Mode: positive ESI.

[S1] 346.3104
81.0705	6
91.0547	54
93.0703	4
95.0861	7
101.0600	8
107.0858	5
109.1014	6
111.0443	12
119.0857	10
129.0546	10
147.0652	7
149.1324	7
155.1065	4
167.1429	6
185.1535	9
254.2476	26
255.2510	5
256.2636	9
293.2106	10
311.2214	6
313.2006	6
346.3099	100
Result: Best ion formula, uncertain: C23H40NO+. Eluted at 4.6 min.
Structure candidates for C23H39NO [M+H]+, most likely first: CC12CCCCC1CCC1(N)C2CCC2(C)C(CCCC=O)CCC21, p=0.06; N-[(4Z,7Z,10Z,13Z)-nonadeca-4,7,10,13-tetraenyl]butanamide, CCCCCC=CCC=CCC=CCC=CCCCNC(=O)CCC, p=0.04; CC12CCC(CCCCN)C=C1CCC1C2CCC2(C)C(O)CCC12, p=0.04; something else, p=0.86
Assigned peaks: 81.0705 C6H9+; 91.0547 C7H7+; 93.0703 C7H9+; 95.0861 C7H11+; 107.0858 C8H11+; 109.1014 C8H13+; 119.0857 C9H11+; 149.1324 C11H17+ (loss of C12H23NO); 167.1429 C11H19O+ (loss of C12H21N); 254.2476 C16H32NO+ (loss of C7H8); 256.2636 C16H34NO+ (loss of C7H6); 346.3099 precursor

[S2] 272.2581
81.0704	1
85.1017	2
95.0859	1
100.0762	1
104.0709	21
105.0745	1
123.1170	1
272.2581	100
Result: [M+H]+ of C16H33NO2; probably 2-(Dodecyldimethylammonio)acetate, CCCCCCCCCCCC[N+](C)(C)CC(=O)[O-] or a near isomer. Likely class: Carboxylic acids and derivatives. Eluted at 4.6 min.
Structure candidates for C16H33NO2 [M+H]+, most likely first: 2-(Dodecyldimethylammonio)acetate, CCCCCCCCCCCC[N+](C)(C)CC(=O)[O-], p=0.78; something else, p=0.22
Assigned peaks: 81.0704 C6H9+ (loss of C10H25NO2); 85.1017 C6H13+ (loss of C10H21NO2); 100.0762 C5H10NO+ (loss of C11H24O); 104.0709 C4H10NO2+ (loss of C12H24); 272.2581 precursor

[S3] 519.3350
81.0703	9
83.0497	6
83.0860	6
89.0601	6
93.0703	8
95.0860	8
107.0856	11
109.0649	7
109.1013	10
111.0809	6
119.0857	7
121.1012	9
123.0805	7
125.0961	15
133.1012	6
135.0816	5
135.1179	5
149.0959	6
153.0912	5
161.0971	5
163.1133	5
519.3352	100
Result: Low-mass fragments fit 135.1179 C10H15+, 133.1012 C10H13+, 121.1012 C9H13+, 119.0857 C9H11+, 111.0809 C7H11O+, 109.1013 C8H13+, 107.0856 C8H11+, 95.0860 C7H11+, 93.0703 C7H9+, 89.0601 C4H9O2+, 83.0860 C6H11+, 83.0497 C5H7O+, 81.0703 C6H9+. No confident formula. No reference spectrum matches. Eluted at 4.7 min.

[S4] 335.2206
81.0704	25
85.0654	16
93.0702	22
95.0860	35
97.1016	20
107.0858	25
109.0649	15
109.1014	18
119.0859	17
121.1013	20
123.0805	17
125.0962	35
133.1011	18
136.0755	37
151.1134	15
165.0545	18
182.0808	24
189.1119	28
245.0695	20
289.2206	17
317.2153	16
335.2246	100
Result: Low-mass fragments fit 133.1011 C10H13+, 121.1013 C9H13+, 119.0859 C9H11+, 109.1014 C8H13+, 107.0858 C8H11+, 97.1016 C7H13+, 95.0860 C7H11+, 93.0702 C7H9+, 85.0654 C5H9O+, 81.0704 C6H9+. No confident formula. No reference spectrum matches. Eluted at 4.7 min.

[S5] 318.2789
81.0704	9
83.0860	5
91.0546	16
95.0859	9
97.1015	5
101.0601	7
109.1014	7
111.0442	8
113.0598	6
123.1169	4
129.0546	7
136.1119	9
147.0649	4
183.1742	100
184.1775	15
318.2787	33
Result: Likely formula C21H36NO ([M]+, ion C21H36NO+). Eluted at 4.7 min.
Structure candidates for C21H36NO [M]+, most likely first: CCCCCCCCC(=O)CCC[N+](C)(C)Cc1ccccc1 (in silico), p=0.13; something else, p=0.87
Assigned peaks: 81.0704 C6H9+; 83.0860 C6H11+; 91.0546 C7H7+; 95.0859 C7H11+; 97.1015 C7H13+; 109.1014 C8H13+; 136.1119 C9H14N+ (loss of C12H22O); 183.1742 C12H23O+ (loss of C9H13N); 318.2787 precursor

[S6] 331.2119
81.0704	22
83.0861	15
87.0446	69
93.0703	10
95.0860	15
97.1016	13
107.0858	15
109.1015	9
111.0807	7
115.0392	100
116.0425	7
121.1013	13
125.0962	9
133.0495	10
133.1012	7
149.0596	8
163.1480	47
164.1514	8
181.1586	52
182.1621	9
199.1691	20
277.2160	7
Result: Likely formula C17H30O6 ([M+H]+, ion C17H31O6+). Eluted at 4.7 min.
Assigned peaks: 81.0704 C6H9+; 83.0861 C6H11+; 87.0446 C4H7O2+; 93.0703 C7H9+; 95.0860 C7H11+; 97.1016 C7H13+; 107.0858 C8H11+; 109.1015 C8H13+; 111.0807 C7H11O+; 115.0392 C5H7O3+; 121.1013 C9H13+; 133.0495 C5H9O4+ (loss of C12H22O2); 133.1012 C10H13+ (loss of C7H18O6); 149.0596 C9H9O2+ (loss of C8H22O4); 163.1480 C12H19+ (loss of C5H12O6); 181.1586 C12H21O+ (loss of C5H10O5); 199.1691 C12H23O2+ (loss of C5H8O4)

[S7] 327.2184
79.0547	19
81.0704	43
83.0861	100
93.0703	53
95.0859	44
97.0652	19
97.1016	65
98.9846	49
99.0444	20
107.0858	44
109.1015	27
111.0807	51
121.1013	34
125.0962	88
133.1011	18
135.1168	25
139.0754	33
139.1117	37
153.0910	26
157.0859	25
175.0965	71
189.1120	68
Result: Best ion formula, uncertain: C18H31O5+. Eluted at 4.7 min.
Assigned peaks: 79.0547 C6H7+; 81.0704 C6H9+; 83.0861 C6H11+; 93.0703 C7H9+; 95.0859 C7H11+; 97.0652 C6H9O+; 97.1016 C7H13+; 99.0444 C5H7O2+; 107.0858 C8H11+; 109.1015 C8H13+; 111.0807 C7H11O+; 121.1013 C9H13+; 133.1011 C10H13+ (loss of C8H18O5); 135.1168 C10H15+ (loss of C8H16O5); 139.0754 C8H11O2+ (loss of C10H20O3); 139.1117 C9H15O+ (loss of C9H16O4); 153.0910 C9H13O2+ (loss of C9H18O3); 157.0859 C8H13O3+ (loss of C10H18O2); 175.0965 C8H15O4+ (loss of C10H16O); 189.1120 C9H17O4+ (loss of C9H14O)

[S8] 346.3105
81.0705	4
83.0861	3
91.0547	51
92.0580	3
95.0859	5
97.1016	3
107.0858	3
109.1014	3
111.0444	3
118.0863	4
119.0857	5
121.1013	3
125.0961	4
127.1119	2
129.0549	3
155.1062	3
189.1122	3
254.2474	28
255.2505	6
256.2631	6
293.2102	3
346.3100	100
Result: Likely formula C23H40NO ([M]+, ion C23H40NO+). Eluted at 4.8 min.
Structure candidates for C23H40NO [M]+, most likely first: CC(=O)CCCCCCCCCCCC[N+](C)(C)Cc1ccccc1, p=0.25; something else, p=0.75
Assigned peaks: 81.0705 C6H9+; 83.0861 C6H11+; 91.0547 C7H7+; 95.0859 C7H11+; 97.1016 C7H13+; 107.0858 C8H11+; 109.1014 C8H13+; 119.0857 C9H11+; 121.1013 C9H13+; 127.1119 C8H15O+; 254.2474 C16H32NO+ (loss of C7H8); 256.2631 C16H34NO+ (loss of C7H6); 346.3100 precursor

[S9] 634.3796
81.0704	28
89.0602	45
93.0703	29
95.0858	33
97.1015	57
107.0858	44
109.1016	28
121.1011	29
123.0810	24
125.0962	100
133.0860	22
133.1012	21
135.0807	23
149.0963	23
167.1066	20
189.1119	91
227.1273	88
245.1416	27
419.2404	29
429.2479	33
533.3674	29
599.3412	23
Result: Best ion formula, uncertain: C31H56NO12+. Eluted at 4.9 min.
Assigned peaks: 81.0704 C6H9+; 89.0602 C4H9O2+; 93.0703 C7H9+; 95.0858 C7H11+; 97.1015 C7H13+; 107.0858 C8H11+; 109.1016 C8H13+; 121.1011 C9H13+; 133.0860 C6H13O3+; 133.1012 C10H13+; 149.0963 C10H13O+; 167.1066 C10H15O2+; 189.1119 C9H17O4+; 227.1273 C12H19O4+; 245.1416 C15H19NO2+•; 429.2479 C22H37O8+; 533.3674 C28H53O9+ (loss of C3H3NO3); 599.3412 C31H51O11+ (loss of H2O + NH3)

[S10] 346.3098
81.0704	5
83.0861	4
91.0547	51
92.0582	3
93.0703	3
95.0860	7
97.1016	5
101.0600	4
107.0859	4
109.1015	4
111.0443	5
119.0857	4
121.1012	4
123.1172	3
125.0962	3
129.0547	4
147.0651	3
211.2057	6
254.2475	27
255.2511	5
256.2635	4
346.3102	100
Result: Likely formula C23H40NO ([M]+, ion C23H40NO+). Eluted at 4.9 min.
Assigned peaks: 81.0704 C6H9+; 83.0861 C6H11+; 91.0547 C7H7+; 93.0703 C7H9+; 95.0860 C7H11+; 97.1016 C7H13+; 107.0859 C8H11+; 109.1015 C8H13+; 119.0857 C9H11+; 121.1012 C9H13+; 123.1172 C9H15+; 211.2057 C14H27O+ (loss of C9H13N); 254.2475 C16H32NO+ (loss of C7H8); 256.2635 C16H34NO+ (loss of C7H6); 346.3102 precursor

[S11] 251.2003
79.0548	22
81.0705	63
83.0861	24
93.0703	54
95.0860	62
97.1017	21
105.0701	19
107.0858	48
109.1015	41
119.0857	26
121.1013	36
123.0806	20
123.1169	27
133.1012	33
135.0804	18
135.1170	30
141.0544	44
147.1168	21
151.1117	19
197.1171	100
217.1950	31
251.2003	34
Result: The ion is C16H27O2+. Eluted at 5.0 min.
Assigned peaks: 79.0548 C6H7+ (loss of C10H20O2); 81.0705 C6H9+ (loss of C10H18O2); 83.0861 C6H11+ (loss of C10H16O2); 93.0703 C7H9+ (loss of C9H18O2); 95.0860 C7H11+ (loss of C9H16O2); 97.1017 C7H13+ (loss of C9H14O2); 105.0701 C8H9+ (loss of C8H18O2); 107.0858 C8H11+ (loss of C8H16O2); 109.1015 C8H13+ (loss of C8H14O2); 119.0857 C9H11+ (loss of C7H16O2); 121.1013 C9H13+ (loss of C7H14O2); 123.1169 C9H15+ (loss of C7H12O2); 133.1012 C10H13+ (loss of C6H14O2); 135.1170 C10H15+ (loss of C6H12O2); 147.1168 C11H15+ (loss of C5H12O2); 151.1117 C10H15O+ (loss of C6H12O); 251.2003 precursor

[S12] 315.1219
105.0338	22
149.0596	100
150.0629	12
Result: [M+H]+ of C18H18O5; probably Diethylene glycol dibenzoate, O=C(OCCOCCOC(=O)c1ccccc1)c1ccccc1 or a near isomer. Eluted at 5.0 min.
Structure candidates for C18H18O5 [M+H]+, most likely first: Diethylene glycol dibenzoate, O=C(OCCOCCOC(=O)c1ccccc1)c1ccccc1, p=0.42; something else, p=0.58
Assigned peaks: 105.0338 C7H5O+; 149.0596 C9H9O2+ (loss of C9H10O3)

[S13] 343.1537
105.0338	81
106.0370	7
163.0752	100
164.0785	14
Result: [M+H]+ of C20H22O5; best candidate, uncertain: Di(propylene glycol) dibenzoate, CC(COCC(C)OC(=O)c1ccccc1)OC(=O)c1ccccc1. Eluted at 5.3 min.
Structure candidates for C20H22O5 [M+H]+, most likely first: Di(propylene glycol) dibenzoate, CC(COCC(C)OC(=O)c1ccccc1)OC(=O)c1ccccc1, p=0.61; 2-(2-benzoyloxypropoxy)propyl benzoate, CC(COC(=O)c1ccccc1)OCC(C)OC(=O)c1ccccc1, p=0.11; 3-(3-benzoyloxypropoxy)propyl benzoate, O=C(OCCCOCCCOC(=O)c1ccccc1)c1ccccc1, p=0.10; 2-(1-benzoyloxypropan-2-yloxy)propyl benzoate, CC(COC(=O)c1ccccc1)OC(C)COC(=O)c1ccccc1, p=0.09; something else, p=0.09
Assigned peaks: 105.0338 C7H5O+; 163.0752 C10H11O2+ (loss of C10H12O3)

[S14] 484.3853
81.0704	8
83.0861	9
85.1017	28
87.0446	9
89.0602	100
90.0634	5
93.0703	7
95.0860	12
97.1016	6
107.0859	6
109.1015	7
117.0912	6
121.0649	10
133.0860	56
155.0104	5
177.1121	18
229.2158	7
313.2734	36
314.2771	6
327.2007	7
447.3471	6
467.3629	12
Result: Tentatively CCCCCCCCCCOCCOCCOCCOCCOCCOCCOCCO or a related isomer (C24H50O8, [M+NH4]+). Likely class: Organooxygen compounds. Eluted at 5.3 min.
Structure candidates for C24H50O8 [M+NH4]+, most likely first: CCCCCCCCCCOCCOCCOCCOCCOCCOCCOCCO, p=0.41; something else, p=0.59
Assigned peaks: 81.0704 C6H9+; 83.0861 C6H11+; 85.1017 C6H13+; 87.0446 C4H7O2+; 89.0602 C4H9O2+; 93.0703 C7H9+; 95.0860 C7H11+; 97.1016 C7H13+; 107.0859 C8H11+; 109.1015 C8H13+; 117.0912 C6H13O2+; 121.0649 C8H9O+; 133.0860 C6H13O3+; 177.1121 C8H17O4+; 229.2158 C14H29O2+; 327.2007 C14H31O8+ (loss of C10H23N)

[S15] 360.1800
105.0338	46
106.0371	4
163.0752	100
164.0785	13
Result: [M+NH4]+ of C20H22O5; best candidate, uncertain: Di(propylene glycol) dibenzoate, CC(COCC(C)OC(=O)c1ccccc1)OC(=O)c1ccccc1. Eluted at 5.3 min.
Structure candidates for C20H22O5 [M+NH4]+, most likely first: Di(propylene glycol) dibenzoate, CC(COCC(C)OC(=O)c1ccccc1)OC(=O)c1ccccc1, p=0.63; 2-(2-benzoyloxypropoxy)propyl benzoate, CC(COC(=O)c1ccccc1)OCC(C)OC(=O)c1ccccc1, p=0.14; 2-(1-benzoyloxypropan-2-yloxy)propyl benzoate, CC(COC(=O)c1ccccc1)OC(C)COC(=O)c1ccccc1, p=0.06; 3-(3-benzoyloxypropoxy)propyl benzoate, O=C(OCCCOCCCOC(=O)c1ccccc1)c1ccccc1, p=0.04; something else, p=0.13
Assigned peaks: 105.0338 C7H5O+; 163.0752 C10H11O2+ (loss of C10H15NO3)

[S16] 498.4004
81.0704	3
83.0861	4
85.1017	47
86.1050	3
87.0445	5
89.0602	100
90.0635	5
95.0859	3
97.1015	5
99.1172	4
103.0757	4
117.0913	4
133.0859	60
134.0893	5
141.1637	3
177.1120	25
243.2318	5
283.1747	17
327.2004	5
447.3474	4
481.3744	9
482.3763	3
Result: Tentatively CCCCCCCCCCCOCCOCCOCCOCCOCCOCCOCCO or a related isomer (C25H52O8, [M+NH4]+). Likely class: Organooxygen compounds. Eluted at 5.4 min.
Structure candidates for C25H52O8 [M+NH4]+, most likely first: CCCCCCCCCCCOCCOCCOCCOCCOCCOCCOCCO, p=0.55; something else, p=0.45
Assigned peaks: 85.1017 C6H13+; 87.0445 C4H7O2+; 89.0602 C4H9O2+; 97.1015 C7H13+; 99.1172 C7H15+; 133.0859 C6H13O3+; 177.1120 C8H17O4+; 243.2318 C15H31O2+; 283.1747 C12H27O7+; 327.2004 C14H31O8+ (loss of C11H25N); 481.3744 C25H53O8+ (loss of NH3)

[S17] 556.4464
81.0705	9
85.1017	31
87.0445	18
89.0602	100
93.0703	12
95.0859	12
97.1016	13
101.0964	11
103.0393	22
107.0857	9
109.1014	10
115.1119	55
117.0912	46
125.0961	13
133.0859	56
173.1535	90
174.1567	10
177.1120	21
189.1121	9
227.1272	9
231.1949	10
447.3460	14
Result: Low-mass fragments fit 109.1014 C8H13+, 107.0857 C8H11+, 103.0393 C4H7O3+, 101.0964 C6H13O+, 97.1016 C7H13+, 95.0859 C7H11+, 93.0703 C7H9+, 89.0602 C4H9O2+, 87.0445 C4H7O2+, 85.1017 C6H13+, 81.0705 C6H9+. No confident formula. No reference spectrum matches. Eluted at 5.4 min.

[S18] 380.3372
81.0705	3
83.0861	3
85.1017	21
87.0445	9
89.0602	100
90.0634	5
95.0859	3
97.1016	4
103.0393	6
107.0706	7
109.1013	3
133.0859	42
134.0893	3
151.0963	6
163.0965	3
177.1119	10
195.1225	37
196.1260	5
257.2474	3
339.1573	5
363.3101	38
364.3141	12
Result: [M+NH4]+ of C20H42O5; probably 3,6,9,12-Tetraoxatetracosan-1-ol, CCCCCCCCCCCCOCCOCCOCCOCCO or a near isomer. Likely class: Organooxygen compounds. Eluted at 5.4 min.
Structure candidates for C20H42O5 [M+NH4]+, most likely first: 3,6,9,12-Tetraoxatetracosan-1-ol, CCCCCCCCCCCCOCCOCCOCCOCCO, p=0.72; 2-[2-[2-[2-(3-methylundecoxy)ethoxy]ethoxy]ethoxy]ethanol, CCCCCCCCC(C)CCOCCOCCOCCOCCO, p=0.06; something else, p=0.22
Assigned peaks: 85.1017 C6H13+; 87.0445 C4H7O2+; 103.0393 C4H7O3+; 107.0706 C4H11O3+; 151.0963 C6H15O4+; 195.1225 C8H19O5+ (loss of C12H27N); 363.3101 C20H43O5+ (loss of NH3)

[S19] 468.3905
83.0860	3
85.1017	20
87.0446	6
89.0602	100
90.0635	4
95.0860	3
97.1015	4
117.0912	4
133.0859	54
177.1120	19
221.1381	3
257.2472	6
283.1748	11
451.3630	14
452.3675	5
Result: Likely formula C24H50O7 ([M+NH4]+, ion C24H54NO7+). Likely class: Organooxygen compounds. Eluted at 5.5 min.
Structure candidates for C24H50O7 [M+NH4]+, most likely first: Hexaethylene glycol monododecyl ether, CCCCCCCCCCCCOCCOCCOCCOCCOCCOCCO, p=0.24; CCCCCCCCCCC(C)OCCOCCOCCOCCOCCOCCO (in silico), p=0.05; something else, p=0.71
Assigned peaks: 85.1017 C6H13+; 87.0446 C4H7O2+; 117.0912 C6H13O2+; 257.2472 C16H33O2+; 283.1748 C12H27O7+ (loss of C12H27N); 451.3630 C24H51O7+ (loss of NH3)

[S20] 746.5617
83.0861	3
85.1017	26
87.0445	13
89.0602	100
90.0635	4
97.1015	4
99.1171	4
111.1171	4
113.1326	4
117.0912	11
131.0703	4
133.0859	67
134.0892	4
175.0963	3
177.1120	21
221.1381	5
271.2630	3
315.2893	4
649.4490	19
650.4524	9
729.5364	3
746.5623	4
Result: Tentatively CCCCCCCCCCCCCOCCOCCOCCOCCOCCOCCOCCOCCOCCOCCOCCOCCO or a related isomer (C37H76O13, [M+NH4]+). Eluted at 5.5 min.
Structure candidates for C37H76O13 [M+NH4]+, most likely first: CCCCCCCCCCCCCOCCOCCOCCOCCOCCOCCOCCOCCOCCOCCOCCOCCO, p=0.37; CC(C)CCCCCCCCCCOCCOCCOCCOCCOCCOCCOCCOCCOCCOCCOCCOCCO, p=0.04; something else, p=0.59
Assigned peaks: 85.1017 C6H13+; 87.0445 C4H7O2+; 89.0602 C4H9O2+; 97.1015 C7H13+; 99.1171 C7H15+; 117.0912 C6H13O2+; 131.0703 C6H11O3+; 133.0859 C6H13O3+; 177.1120 C8H17O4+; 221.1381 C10H21O5+; 746.5623 precursor

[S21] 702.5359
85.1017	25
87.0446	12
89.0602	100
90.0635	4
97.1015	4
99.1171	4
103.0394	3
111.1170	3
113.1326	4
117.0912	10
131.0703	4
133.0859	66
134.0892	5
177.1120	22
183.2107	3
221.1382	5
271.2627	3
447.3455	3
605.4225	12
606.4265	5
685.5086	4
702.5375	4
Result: Likely formula C35H72O12 ([M+NH4]+, ion C35H76NO12+). Eluted at 5.5 min.
Structure candidates for C35H72O12 [M+NH4]+, most likely first: CCCCCCCCCCCCCOCCOCCOCCOCCOCCOCCOCCOCCOCCOCCOCCO, p=0.47; CC(C)CCCCCCCCCCOCCOCCOCCOCCOCCOCCOCCOCCOCCOCCOCCO, p=0.04; something else, p=0.49
Assigned peaks: 85.1017 C6H13+; 87.0446 C4H7O2+; 89.0602 C4H9O2+; 117.0912 C6H13O2+; 133.0859 C6H13O3+; 177.1120 C8H17O4+; 221.1382 C10H21O5+; 685.5086 C35H73O12+ (loss of NH3); 702.5375 precursor

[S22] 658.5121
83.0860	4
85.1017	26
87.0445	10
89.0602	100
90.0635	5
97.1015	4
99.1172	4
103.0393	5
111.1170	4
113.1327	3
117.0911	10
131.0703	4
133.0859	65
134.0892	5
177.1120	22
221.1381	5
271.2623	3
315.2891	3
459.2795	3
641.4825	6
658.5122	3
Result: Tentatively C13-Alcohol-10-ethoxylate, CCCCCCCCCCCCCOCCOCCOCCOCCOCCOCCOCCOCCOCCOCCO or a related isomer (C33H68O11, [M+NH4]+). Likely class: Organooxygen compounds. Eluted at 5.5 min.
Structure candidates for C33H68O11 [M+NH4]+, most likely first: C13-Alcohol-10-ethoxylate, CCCCCCCCCCCCCOCCOCCOCCOCCOCCOCCOCCOCCOCCOCCO, p=0.41; CC(C)CCCCCCCCCCOCCOCCOCCOCCOCCOCCOCCOCCOCCOCCO, p=0.05; something else, p=0.54
Assigned peaks: 85.1017 C6H13+; 87.0445 C4H7O2+; 89.0602 C4H9O2+; 103.0393 C4H7O3+; 111.1170 C8H15+; 117.0911 C6H13O2+; 133.0859 C6H13O3+; 177.1120 C8H17O4+; 221.1381 C10H21O5+; 641.4825 C33H69O11+ (loss of NH3); 658.5122 precursor

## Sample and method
Source given for the study: environmental samples
MS platform: Q-Exactive
Preparation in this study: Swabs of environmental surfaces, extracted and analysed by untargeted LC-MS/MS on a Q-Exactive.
Run details: setting: human habitat; material: environmental swab
Dataset: MS Human Habitat Group 2
